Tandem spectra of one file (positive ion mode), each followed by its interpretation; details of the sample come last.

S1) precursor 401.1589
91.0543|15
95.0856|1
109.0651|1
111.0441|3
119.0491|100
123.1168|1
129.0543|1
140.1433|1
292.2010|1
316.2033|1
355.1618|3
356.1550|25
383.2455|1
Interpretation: Likely formula C22H24O7 ([M+H]+, ion C22H25O7+). Class: Benzene and substituted derivatives. (p = 0.80). RT 403 s.
Peak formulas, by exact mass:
  91.0543: C7H7+
  119.0491: C8H7O+
Chance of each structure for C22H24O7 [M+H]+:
  Cc1ccc(C(=O)OCC2OC(O)C(C)(O)C2OC(=O)c2ccc(C)cc2)cc1: 0.48
  COC(=O)CC(OC(=O)c1ccccc1C)C(O)COC(=O)c1ccccc1C: 0.05
  not listed: 0.47

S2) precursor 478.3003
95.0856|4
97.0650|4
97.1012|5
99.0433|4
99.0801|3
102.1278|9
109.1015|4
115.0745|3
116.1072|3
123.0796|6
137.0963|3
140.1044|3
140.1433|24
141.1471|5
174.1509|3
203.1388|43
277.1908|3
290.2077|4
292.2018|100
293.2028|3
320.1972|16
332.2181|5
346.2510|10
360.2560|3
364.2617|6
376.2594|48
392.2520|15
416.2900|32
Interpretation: Fragments with one fitting formula: 140.1433 C9H18N+, 102.1278 C6H16N+. RT 407 s.

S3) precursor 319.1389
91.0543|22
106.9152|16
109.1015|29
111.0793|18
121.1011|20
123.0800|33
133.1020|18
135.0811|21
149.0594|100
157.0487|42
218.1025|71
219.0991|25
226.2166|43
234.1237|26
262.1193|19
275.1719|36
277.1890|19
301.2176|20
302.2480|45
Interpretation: Tentative composition C14H23O8+. This scan alone may not settle the call. RT 410 s.

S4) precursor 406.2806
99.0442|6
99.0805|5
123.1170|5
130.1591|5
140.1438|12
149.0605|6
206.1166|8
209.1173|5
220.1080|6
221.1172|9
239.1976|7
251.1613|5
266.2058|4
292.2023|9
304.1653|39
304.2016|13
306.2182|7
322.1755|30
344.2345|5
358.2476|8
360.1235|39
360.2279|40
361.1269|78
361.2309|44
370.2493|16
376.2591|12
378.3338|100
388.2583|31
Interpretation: Fragments with one fitting formula: 140.1438 C9H18N+, 130.1591 C8H20N+, 123.1170 C9H15+. RT 410 s.

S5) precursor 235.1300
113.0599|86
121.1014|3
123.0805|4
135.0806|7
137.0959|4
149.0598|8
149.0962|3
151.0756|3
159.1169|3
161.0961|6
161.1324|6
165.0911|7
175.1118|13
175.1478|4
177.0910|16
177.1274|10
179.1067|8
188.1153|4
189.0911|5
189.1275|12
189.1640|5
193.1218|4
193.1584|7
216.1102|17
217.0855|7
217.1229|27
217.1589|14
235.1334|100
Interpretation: Tentative composition C14H19O3+. (p = 0.84). RT 413 s.
Peak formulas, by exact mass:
  113.0599: C6H9O2+
  123.0805: C8H11O+
  135.0806: C9H11O+
  137.0959: C9H13O+ (C5H6O2 lost)
  149.0598: C9H9O2+ (C5H10O lost)
  161.0961: C11H13O+ (C3H6O2 lost)
  161.1324: C12H17+ (C2H2O3 lost)
  165.0911: C10H13O2+ (C4H6O lost)
  175.1118: C12H15O+ (C2H4O2 lost)
  177.0910: C11H13O2+ (C3H6O lost)
  177.1274: C12H17O+ (C2H2O2 lost)
  179.1067: C11H15O2+ (C3H4O lost)
  189.0911: C12H13O2+ (C2H6O lost)
  189.1275: C13H17O+ (CH2O2 lost)
  193.1218: C12H17O2+ (C2H2O lost)
  217.1229: C14H17O2+ (H2O lost)
  235.1334: C14H19O3+ (precursor)

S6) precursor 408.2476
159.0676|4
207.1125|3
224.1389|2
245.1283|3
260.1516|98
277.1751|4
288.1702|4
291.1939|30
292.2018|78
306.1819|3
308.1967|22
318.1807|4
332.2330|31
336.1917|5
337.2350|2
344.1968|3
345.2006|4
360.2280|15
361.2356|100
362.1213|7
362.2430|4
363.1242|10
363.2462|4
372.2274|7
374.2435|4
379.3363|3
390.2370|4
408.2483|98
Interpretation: Candidate ion formulas, none certain: C21H34N3O5+ (score 0.60, explains 88%). Top candidate: [M+H]+ of C21H33N3O5. If C21H34N3O5+: assigned ions: 372.2274 C21H30N3O3+, 360.2280 C20H30N3O3+, 336.1917 C17H26N3O4+, 332.2330 C19H30N3O2+, 318.1807 C17H24N3O3+, 308.1967 C16H26N3O3+, 292.2018 C16H26N3O2+. RT 415 s.

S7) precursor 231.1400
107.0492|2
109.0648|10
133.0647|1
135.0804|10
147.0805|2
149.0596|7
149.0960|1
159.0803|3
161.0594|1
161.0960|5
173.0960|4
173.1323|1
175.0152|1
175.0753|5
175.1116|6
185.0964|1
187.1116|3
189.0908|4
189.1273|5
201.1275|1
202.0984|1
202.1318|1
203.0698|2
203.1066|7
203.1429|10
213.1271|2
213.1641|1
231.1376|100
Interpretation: Likely formula C15H18O2 ([M+H]+, ion C15H19O2+). (p = 0.74). RT 420 s.
Peak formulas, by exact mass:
  107.0492: C7H7O+
  109.0648: C7H9O+
  133.0647: C9H9O+ (C6H10O lost)
  135.0804: C9H11O+ (C6H8O lost)
  147.0805: C10H11O+ (C5H8O lost)
  149.0596: C9H9O2+ (C6H10 lost)
  149.0960: C10H13O+ (C5H6O lost)
  159.0803: C11H11O+ (C4H8O lost)
  161.0594: C10H9O2+ (C5H10 lost)
  161.0960: C11H13O+ (C4H6O lost)
  173.0960: C12H13O+ (C3H6O lost)
  173.1323: C13H17+ (C2H2O2 lost)
  175.0753: C11H11O2+ (C4H8 lost)
  175.1116: C12H15O+ (C3H4O lost)
  185.0964: C13H13O+ (C2H6O lost)
  187.1116: C13H15O+ (C2H4O lost)
  189.0908: C12H13O2+ (C3H6 lost)
  189.1273: C13H17O+ (C2H2O lost)
  201.1275: C14H17O+ (CH2O lost)
  202.0984: C13H14O2+•
  203.1066: C13H15O2+ (C2H4 lost)
  203.1429: C14H19O+ (CO lost)
  213.1271: C15H17O+ (H2O lost)
  231.1376: C15H19O2+ (precursor)

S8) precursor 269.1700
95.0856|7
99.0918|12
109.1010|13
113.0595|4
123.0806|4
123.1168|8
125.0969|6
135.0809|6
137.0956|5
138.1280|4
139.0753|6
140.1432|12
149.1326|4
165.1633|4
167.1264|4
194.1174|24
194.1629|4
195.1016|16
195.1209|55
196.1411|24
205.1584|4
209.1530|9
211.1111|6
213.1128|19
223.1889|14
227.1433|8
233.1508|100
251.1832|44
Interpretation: Fragments with one fitting formula: 140.1432 C9H18N+, 135.0809 C9H11O+, 125.0969 C8H13O+, 123.1168 C9H15+, 99.0918 C5H11N2+, 95.0856 C7H11+. RT 420 s.

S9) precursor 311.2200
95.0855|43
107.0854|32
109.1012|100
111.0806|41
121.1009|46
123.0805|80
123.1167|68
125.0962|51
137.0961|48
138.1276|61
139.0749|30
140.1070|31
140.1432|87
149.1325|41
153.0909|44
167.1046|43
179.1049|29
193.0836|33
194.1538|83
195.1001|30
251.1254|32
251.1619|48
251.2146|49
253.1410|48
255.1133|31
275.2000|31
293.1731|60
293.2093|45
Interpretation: Tentative composition C18H31O4+. This scan alone may not settle the call. (p = 0.82). RT 421 s.
Peak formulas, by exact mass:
  95.0855: C7H11+
  107.0854: C8H11+
  109.1012: C8H13+
  111.0806: C7H11O+
  121.1009: C9H13+
  123.0805: C8H11O+
  123.1167: C9H15+
  125.0962: C8H13O+
  137.0961: C9H13O+
  139.0749: C8H11O2+
  149.1325: C11H17+
  153.0909: C9H13O2+
  275.2000: C18H27O2+ (2 H2O lost)

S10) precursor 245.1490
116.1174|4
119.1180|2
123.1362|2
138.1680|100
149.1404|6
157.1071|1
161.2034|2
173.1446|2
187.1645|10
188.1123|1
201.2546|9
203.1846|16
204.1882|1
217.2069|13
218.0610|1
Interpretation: Tentative composition C11H21N2O4+. This scan alone may not settle the call. Much of the strong signal is not assigned to this ion. RT 426 s.

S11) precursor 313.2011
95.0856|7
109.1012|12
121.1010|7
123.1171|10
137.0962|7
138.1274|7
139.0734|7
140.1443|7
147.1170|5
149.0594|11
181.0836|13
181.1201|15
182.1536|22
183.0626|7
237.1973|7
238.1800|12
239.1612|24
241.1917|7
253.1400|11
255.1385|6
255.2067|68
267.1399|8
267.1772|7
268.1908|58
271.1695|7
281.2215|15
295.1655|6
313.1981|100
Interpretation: Tentative composition C17H29O5+. This scan alone may not settle the call. RT 426 s.

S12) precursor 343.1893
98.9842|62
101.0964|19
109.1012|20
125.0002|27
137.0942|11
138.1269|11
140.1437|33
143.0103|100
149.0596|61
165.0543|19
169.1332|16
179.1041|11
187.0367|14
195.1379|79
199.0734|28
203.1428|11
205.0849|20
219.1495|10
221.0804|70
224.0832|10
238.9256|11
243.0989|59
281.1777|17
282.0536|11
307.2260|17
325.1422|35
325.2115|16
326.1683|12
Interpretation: Likely formula C14H31O7P ([M+H]+, ion C14H32O7P+). (p = 0.71). RT 429 s.
Peak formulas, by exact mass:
  98.9842: H4O4P+
  101.0964: C6H13O+
  109.1012: C8H13+
  125.0002: C2H6O4P+
  143.0103: C2H8O5P+
  149.0596: C9H9O2+
  165.0543: C9H9O3+
  187.0367: C4H12O6P+
  195.1379: C12H19O2+
  199.0734: C6H16O5P+
  243.0989: C8H20O6P+
Chance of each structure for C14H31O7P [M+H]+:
  bis(2-butoxyethyl) 2-hydroxyethyl phosphate, CCCCOCCOP(=O)(OCCO)OCCOCCCC: 0.06
  1-butoxyethyl bis(1-ethoxyethyl) phosphate, CCCCOC(C)OP(=O)(OC(C)OCC)OC(C)OCC: 0.04
  not listed: 0.90

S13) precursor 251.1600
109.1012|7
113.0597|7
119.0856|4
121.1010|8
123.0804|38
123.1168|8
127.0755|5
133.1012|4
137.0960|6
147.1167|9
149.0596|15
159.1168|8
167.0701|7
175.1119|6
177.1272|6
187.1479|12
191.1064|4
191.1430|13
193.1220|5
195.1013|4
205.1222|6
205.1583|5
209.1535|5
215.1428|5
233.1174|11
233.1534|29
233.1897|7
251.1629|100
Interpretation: Fragments with one fitting formula: 123.1168 C9H15+, 109.1012 C8H13+. RT 430 s.

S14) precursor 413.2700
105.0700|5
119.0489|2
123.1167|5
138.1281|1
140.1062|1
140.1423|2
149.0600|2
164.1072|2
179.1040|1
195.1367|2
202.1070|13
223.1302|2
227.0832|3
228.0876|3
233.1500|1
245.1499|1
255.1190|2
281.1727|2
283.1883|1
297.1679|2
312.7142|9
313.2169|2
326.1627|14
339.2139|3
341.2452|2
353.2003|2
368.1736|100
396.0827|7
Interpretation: Fragments with one fitting formula: 123.1167 C9H15+, 105.0700 C8H9+. RT 434 s.

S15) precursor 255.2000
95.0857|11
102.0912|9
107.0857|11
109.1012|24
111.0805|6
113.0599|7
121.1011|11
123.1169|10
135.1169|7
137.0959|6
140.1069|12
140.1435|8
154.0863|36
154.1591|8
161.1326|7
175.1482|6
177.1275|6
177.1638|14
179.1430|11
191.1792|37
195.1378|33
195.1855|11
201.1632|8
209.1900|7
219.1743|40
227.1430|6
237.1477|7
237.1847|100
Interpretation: No confident match or formula. RT 434 s.

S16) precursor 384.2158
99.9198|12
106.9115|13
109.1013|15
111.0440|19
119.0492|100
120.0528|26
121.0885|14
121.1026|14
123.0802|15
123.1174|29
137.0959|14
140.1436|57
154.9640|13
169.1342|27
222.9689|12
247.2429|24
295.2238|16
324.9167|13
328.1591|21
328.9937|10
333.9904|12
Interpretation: Tentative composition C23H30NO4+. (p = 0.80). RT 435 s.
Peak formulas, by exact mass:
  109.1013: C8H13+
  111.0440: C6H7O2+
  119.0492: C8H7O+
  121.0885: C8H11N+•
  123.0802: C8H11O+
  123.1174: C9H15+
  137.0959: C9H13O+
  140.1436: C9H18N+

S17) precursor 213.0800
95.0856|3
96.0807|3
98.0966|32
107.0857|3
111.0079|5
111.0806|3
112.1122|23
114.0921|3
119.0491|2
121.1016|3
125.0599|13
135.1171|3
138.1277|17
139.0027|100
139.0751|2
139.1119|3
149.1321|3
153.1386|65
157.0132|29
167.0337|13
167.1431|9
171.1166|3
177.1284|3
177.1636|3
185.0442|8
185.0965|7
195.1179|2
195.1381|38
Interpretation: Fragments with one fitting formula: 112.1122 C7H14N+, 98.0966 C6H12N+. RT 435 s.

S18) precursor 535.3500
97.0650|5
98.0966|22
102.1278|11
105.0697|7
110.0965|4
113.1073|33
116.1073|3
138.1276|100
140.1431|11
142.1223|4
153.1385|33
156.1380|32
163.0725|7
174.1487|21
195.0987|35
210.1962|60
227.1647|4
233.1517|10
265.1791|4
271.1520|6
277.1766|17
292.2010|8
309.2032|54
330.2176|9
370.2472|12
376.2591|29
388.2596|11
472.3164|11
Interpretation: Fragments with one fitting formula: 153.1385 C9H17N2+, 140.1431 C9H18N+, 138.1276 C9H16N+, 113.1073 C6H13N2+, 105.0697 C8H9+, 102.1278 C6H16N+, 98.0966 C6H12N+. RT 439 s.

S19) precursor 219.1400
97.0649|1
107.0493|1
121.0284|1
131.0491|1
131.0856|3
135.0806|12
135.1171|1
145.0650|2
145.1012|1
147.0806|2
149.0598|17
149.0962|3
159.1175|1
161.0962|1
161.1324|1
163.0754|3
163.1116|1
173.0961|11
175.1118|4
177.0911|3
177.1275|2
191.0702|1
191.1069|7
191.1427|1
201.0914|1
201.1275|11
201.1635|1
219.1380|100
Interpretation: Likely formula C14H18O2 ([M+H]+, ion C14H19O2+). (p = 0.76). RT 440 s.
Peak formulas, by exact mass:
  97.0649: C6H9O+
  107.0493: C7H7O+
  121.0284: C7H5O2+ (C7H14 lost)
  131.0491: C9H7O+ (C5H12O lost)
  131.0856: C10H11+ (C4H8O2 lost)
  135.0806: C9H11O+ (C5H8O lost)
  145.0650: C10H9O+ (C4H10O lost)
  145.1012: C11H13+ (C3H6O2 lost)
  147.0806: C10H11O+ (C4H8O lost)
  149.0598: C9H9O2+ (C5H10 lost)
  149.0962: C10H13O+ (C4H6O lost)
  159.1175: C12H15+ (C2H4O2 lost)
  161.0962: C11H13O+ (C3H6O lost)
  161.1324: C12H17+ (C2H2O2 lost)
  163.0754: C10H11O2+ (C4H8 lost)
  163.1116: C11H15O+ (C3H4O lost)
  173.0961: C12H13O+ (C2H6O lost)
  175.1118: C12H15O+ (C2H4O lost)
  177.0911: C11H13O2+ (C3H6 lost)
  177.1275: C12H17O+ (C2H2O lost)
  191.1069: C12H15O2+ (C2H4 lost)
  191.1427: C13H19O+ (CO lost)
  201.1275: C14H17O+ (H2O lost)
  219.1380: C14H19O2+ (precursor)

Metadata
Source: Homo sapiens
Mass spectrometer: LTQ Orbitrap Velos
Run details: treatment: icMERS-CoV infection; material: primary human airway epithelial cells; method: lipidomics LC-MS/MS positive mode, HSS T3 column, LTQ Orbitrap Velos; time: 24 h
Title: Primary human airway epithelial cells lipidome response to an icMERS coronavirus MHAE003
